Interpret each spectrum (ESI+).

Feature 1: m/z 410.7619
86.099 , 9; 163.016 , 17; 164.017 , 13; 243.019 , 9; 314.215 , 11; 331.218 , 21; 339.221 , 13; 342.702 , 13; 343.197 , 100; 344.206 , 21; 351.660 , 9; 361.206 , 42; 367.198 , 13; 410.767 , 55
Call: Mass differences fit C5H8 to 342.702. RT 6.3 min.

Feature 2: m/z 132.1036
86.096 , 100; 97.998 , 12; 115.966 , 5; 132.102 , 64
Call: C6H14NO2+; most likely C6H13NO2 as [M+H]+. No structure assigned. Confidence 0.77. RT 6.3 min.
Candidates for C6H13NO2 [M+H]+, with the chance of each: Isoleucine, CCC(C)C(N)C(=O)O, p=0.27; Leucine, CC(C)CC(N)C(=O)O, p=0.04; none of these, p=0.69
Peak formulas, by exact mass: 132.102 C6H14NO2+ precursor; 86.096 C5H12N+

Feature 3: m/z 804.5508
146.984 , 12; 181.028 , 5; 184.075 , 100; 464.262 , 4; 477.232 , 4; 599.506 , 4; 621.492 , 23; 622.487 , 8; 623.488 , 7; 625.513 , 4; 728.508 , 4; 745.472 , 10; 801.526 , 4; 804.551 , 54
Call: Likely the lipid PC 38:7 (C46H78NO8P, [M+H]+). Confidence 0.85. RT 6.3 min.
Peak formulas, by exact mass: 804.551 C46H79NO8P+ precursor; 146.984 C4H4O4P+

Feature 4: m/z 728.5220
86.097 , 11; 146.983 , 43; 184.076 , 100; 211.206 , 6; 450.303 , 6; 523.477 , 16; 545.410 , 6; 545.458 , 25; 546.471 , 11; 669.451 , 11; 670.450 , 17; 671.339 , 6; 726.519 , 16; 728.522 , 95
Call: Ion formula probably C38H76NNaO8P+. Class: Glycerophospholipids. Confidence 0.87. RT 6.4 min.
Peak formulas, by exact mass: 728.522 C38H76NNaO8P+ precursor; 670.450 C34H66NNaO8P+; 669.451 C35H67NaO8P+; 211.206 C14H27O+; 86.097 C5H12N+

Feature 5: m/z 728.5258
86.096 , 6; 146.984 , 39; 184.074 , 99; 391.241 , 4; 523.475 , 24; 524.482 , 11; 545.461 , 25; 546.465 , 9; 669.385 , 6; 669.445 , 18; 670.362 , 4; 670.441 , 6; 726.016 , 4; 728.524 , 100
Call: Ion formula probably C38H76NNaO8P+. Class: Glycerophospholipids. Confidence 0.87. RT 6.4 min.
Peak formulas, by exact mass: 728.524 C38H76NNaO8P+ precursor; 670.441 C34H66NNaO8P+; 669.445 C35H67NaO8P+; 86.096 C5H12N+

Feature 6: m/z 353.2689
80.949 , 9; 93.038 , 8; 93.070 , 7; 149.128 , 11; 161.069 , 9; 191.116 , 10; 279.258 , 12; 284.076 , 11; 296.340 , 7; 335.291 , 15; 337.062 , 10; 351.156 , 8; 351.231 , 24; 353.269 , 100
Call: Ion formula C21H37O4+; adduct and structure open. This scan alone may not settle the call. RT 6.4 min.

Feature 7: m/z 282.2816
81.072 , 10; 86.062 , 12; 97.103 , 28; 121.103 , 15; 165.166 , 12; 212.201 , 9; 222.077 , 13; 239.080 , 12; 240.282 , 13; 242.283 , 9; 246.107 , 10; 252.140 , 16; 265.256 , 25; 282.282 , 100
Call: Ion formula probably C18H36NO+. Confidence 0.76. RT 6.4 min.
Peak formulas, by exact mass: 282.282 C18H36NO+ precursor; 265.256 C18H33O+; 212.201 C13H26NO+; 165.166 C12H21+; 121.103 C9H13+; 97.103 C7H13+; 86.062 C4H8NO+; 81.072 C6H9+

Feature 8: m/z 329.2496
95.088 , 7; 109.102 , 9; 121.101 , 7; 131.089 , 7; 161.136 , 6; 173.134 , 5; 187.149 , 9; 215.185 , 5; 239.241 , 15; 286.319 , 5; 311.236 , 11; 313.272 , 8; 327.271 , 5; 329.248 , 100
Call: Ion formula probably C22H33O2+. RT 6.4 min.

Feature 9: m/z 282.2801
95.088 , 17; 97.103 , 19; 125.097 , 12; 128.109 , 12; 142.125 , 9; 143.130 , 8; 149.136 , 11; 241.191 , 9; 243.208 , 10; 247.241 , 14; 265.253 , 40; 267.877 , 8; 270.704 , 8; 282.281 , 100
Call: C18H36NO+; most likely C18H35NO as [M+H]+. No structure assigned. Confidence 0.71. RT 6.4 min.
Peak formulas, by exact mass: 282.281 C18H36NO+ precursor; 265.253 C18H33O+; 247.241 C18H31+; 142.125 C8H16NO+; 128.109 C7H14NO+; 125.097 C8H13O+; 97.103 C7H13+

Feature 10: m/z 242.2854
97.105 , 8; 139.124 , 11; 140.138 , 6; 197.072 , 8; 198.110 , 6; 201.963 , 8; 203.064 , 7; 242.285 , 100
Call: Ion formula probably C16H36N+. RT 6.4 min.

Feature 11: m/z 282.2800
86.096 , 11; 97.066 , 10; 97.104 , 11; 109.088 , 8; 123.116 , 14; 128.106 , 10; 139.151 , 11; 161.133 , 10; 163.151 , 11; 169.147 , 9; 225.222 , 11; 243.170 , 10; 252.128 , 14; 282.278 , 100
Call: C18H36NO+; most likely C18H35NO as [M+H]+. No structure assigned. This scan alone may not settle the call. Confidence 0.78. RT 6.5 min.
Peak formulas, by exact mass: 282.278 C18H36NO+ precursor; 225.222 C15H29O+; 139.151 C10H19+; 128.106 C7H14NO+; 123.116 C9H15+; 97.066 C6H9O+; 86.096 C5H12N+

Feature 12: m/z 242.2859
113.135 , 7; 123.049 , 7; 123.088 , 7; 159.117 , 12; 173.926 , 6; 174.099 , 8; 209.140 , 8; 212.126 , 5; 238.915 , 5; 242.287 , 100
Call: Ion formula probably C16H36N+. This scan alone may not settle the call. RT 6.5 min.

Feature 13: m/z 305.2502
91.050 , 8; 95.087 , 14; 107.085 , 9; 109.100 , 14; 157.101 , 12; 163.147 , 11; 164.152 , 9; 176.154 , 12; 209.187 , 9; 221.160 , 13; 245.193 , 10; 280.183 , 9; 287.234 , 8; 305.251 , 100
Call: Ion formula probably C20H33O2+. RT 6.5 min.

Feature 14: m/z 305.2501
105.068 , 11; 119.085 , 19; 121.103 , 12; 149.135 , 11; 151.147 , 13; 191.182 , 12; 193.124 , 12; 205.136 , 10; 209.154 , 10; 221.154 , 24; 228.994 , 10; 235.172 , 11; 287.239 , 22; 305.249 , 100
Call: Ion formula C20H33O2+; adduct and structure open. RT 6.5 min.

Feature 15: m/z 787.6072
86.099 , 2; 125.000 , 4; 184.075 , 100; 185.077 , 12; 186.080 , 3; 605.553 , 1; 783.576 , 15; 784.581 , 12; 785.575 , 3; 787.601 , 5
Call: Ion formula probably C44H85NO8P+. What was isolated is the M+1 isotope of that ion. Confidence 0.80. RT 6.6 min.

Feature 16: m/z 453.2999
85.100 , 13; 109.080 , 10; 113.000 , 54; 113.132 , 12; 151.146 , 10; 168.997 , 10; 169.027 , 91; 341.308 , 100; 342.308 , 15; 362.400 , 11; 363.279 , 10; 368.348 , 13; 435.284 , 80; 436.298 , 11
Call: Tentatively CCCCCCCCCCCCCCCCCC(=O)OCC(O)COP(=O)(O)OC or a related isomer (C22H45O7P, [M+H]+). This scan alone may not settle the call. Confidence 0.68. RT 6.6 min.
Candidates for C22H45O7P [M+H]+, with the chance of each: CCCCCCCCCCCCCCCCCC(=O)OCC(O)COP(=O)(O)OC, p=0.68; none of these, p=0.32
Peak formulas, by exact mass: 435.284 C22H44O6P+; 341.308 C21H41O3+; 169.027 C4H10O5P+; 113.132 C8H17+; 113.000 CH6O4P+; 85.100 C6H13+

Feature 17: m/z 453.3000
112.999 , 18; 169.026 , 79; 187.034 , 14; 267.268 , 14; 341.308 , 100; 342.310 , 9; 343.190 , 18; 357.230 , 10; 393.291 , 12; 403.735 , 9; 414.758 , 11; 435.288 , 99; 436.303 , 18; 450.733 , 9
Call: Likely CCCCCCCCCCCCCCCCCC(=O)OCC(O)COP(=O)(O)OC or a close isomer (C22H45O7P, [M+H]+). Confidence 0.70. RT 6.6 min.
Candidates for C22H45O7P [M+H]+, with the chance of each: CCCCCCCCCCCCCCCCCC(=O)OCC(O)COP(=O)(O)OC, p=0.70; none of these, p=0.30
Peak formulas, by exact mass: 435.288 C22H44O6P+; 343.190 C14H32O7P+; 341.308 C21H41O3+; 267.268 C18H35O+; 169.026 C4H10O5P+; 112.999 CH6O4P+

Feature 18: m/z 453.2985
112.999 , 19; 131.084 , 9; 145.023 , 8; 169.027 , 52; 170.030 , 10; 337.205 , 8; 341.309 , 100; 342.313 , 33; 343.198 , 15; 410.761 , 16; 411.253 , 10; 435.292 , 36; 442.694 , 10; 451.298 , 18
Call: Likely CCCCCCCCCCCCCCCCCC(=O)OCC(O)COP(=O)(O)OC or a close isomer (C22H45O7P, [M+H]+). Class: Glycerophospholipids. Confidence 0.73. RT 6.7 min.
Candidates for C22H45O7P [M+H]+, with the chance of each: CCCCCCCCCCCCCCCCCC(=O)OCC(O)COP(=O)(O)OC, p=0.73; none of these, p=0.27
Peak formulas, by exact mass: 435.292 C22H44O6P+; 411.253 C19H40O7P+; 341.309 C21H41O3+; 131.084 C10H11+; 112.999 CH6O4P+

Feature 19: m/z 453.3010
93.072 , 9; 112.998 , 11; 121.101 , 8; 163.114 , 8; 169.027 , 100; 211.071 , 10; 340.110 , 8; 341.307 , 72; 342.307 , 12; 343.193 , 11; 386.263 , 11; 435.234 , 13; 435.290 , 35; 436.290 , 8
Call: Likely CCCCCCCCCCCCCCCCCC(=O)OCC(O)COP(=O)(O)OC or a close isomer (C22H45O7P, [M+H]+). Class: Glycerophospholipids. Confidence 0.71. RT 6.7 min.
Candidates for C22H45O7P [M+H]+, with the chance of each: CCCCCCCCCCCCCCCCCC(=O)OCC(O)COP(=O)(O)OC, p=0.71; none of these, p=0.29
Peak formulas, by exact mass: 435.290 C22H44O6P+; 343.193 C14H32O7P+; 341.307 C21H41O3+; 163.114 C11H15O+; 121.101 C9H13+

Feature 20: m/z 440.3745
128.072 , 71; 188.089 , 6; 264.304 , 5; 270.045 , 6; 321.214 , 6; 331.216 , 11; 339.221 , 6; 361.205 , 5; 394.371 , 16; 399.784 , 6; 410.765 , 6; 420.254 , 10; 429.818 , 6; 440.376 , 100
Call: Ion formula probably C26H50NO4+. Confidence 0.55. RT 6.7 min.
Peak formulas, by exact mass: 440.376 C26H50NO4+ precursor; 394.371 C25H48NO2+; 128.072 C6H10NO2+

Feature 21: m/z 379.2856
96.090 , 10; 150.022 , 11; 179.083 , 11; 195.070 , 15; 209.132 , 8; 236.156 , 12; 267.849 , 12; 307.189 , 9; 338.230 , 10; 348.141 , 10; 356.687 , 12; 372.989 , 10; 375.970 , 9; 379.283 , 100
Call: Ion formula C21H40NaO4+; adduct and structure open. This ion alone may not settle the call. RT 6.7 min.

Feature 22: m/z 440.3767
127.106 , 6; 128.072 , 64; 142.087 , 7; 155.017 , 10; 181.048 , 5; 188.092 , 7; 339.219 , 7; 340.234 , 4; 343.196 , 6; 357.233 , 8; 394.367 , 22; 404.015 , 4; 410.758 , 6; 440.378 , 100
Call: Ion formula probably C26H50NO4+. Confidence 0.53. RT 6.7 min.
Peak formulas, by exact mass: 440.378 C26H50NO4+ precursor; 394.367 C25H48NO2+; 188.092 C8H14NO4+; 142.087 C7H12NO2+; 128.072 C6H10NO2+

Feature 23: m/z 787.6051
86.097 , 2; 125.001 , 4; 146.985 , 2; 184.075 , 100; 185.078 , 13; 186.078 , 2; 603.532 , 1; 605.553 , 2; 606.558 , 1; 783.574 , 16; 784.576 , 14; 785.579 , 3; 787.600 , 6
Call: Ion formula probably C44H85NO8P+. Class: Glycerophospholipids. What was isolated is the M+1 isotope of that ion. Confidence 0.87. RT 6.7 min.

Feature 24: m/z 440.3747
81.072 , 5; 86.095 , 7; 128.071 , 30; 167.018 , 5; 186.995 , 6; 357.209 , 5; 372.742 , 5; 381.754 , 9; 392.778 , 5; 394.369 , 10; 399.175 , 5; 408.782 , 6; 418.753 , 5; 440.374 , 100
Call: Mass differences fit CH2O2 to 394.369. Low-mass fragments fit 86.095 C5H12N+. Commonly read as 86.095 (leucine or isoleucine immonium), though other structures fit. Formula candidates: C26H50NO4+ (score 0.11, explains 28%). RT 6.8 min.

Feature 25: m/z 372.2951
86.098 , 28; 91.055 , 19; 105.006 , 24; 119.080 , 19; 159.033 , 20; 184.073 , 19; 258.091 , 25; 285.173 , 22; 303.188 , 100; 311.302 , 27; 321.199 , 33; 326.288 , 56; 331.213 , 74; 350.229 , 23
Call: Mass differences fit CH2O2 to 326.288. Low-mass fragments fit 119.080 C4H11N2O2+, 86.098 C5H12N+. RT 6.8 min.

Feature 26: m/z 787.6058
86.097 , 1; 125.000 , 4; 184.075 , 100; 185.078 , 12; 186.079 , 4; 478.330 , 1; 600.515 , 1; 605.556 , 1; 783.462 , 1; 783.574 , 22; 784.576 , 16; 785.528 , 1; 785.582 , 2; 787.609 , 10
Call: Ion formula probably C44H85NO8P+. What was isolated is the M+1 isotope of that ion. Confidence 0.82. RT 6.8 min.

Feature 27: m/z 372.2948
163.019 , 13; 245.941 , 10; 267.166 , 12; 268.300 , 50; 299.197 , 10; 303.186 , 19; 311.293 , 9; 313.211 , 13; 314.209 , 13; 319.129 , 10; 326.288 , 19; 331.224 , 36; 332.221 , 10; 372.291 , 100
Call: Ion formula probably C21H42NO2S+. This scan alone may not settle the call. RT 6.9 min.

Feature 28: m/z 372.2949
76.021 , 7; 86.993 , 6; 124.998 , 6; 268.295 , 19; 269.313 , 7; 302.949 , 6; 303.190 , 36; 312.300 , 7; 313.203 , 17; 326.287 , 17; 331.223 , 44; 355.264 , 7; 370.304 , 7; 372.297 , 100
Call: Ion formula probably C21H42NO2S+. This scan alone may not settle the call. RT 6.9 min.

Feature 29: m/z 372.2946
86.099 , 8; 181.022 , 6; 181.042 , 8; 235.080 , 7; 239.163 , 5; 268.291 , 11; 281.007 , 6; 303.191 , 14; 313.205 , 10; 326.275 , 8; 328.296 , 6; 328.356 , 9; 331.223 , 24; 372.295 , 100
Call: Ion formula probably C21H42NO2S+. This scan alone may not settle the call. RT 6.9 min.

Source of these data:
Source: Mus musculus
Instrument: Bruker impact HD (Q-TOF)
Preparation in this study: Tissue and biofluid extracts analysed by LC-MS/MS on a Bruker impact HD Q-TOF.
Treatment: poly(I:C) (maternal immune stimulation)
Time: embryonic day 17.5
Material: fetal brain
Title: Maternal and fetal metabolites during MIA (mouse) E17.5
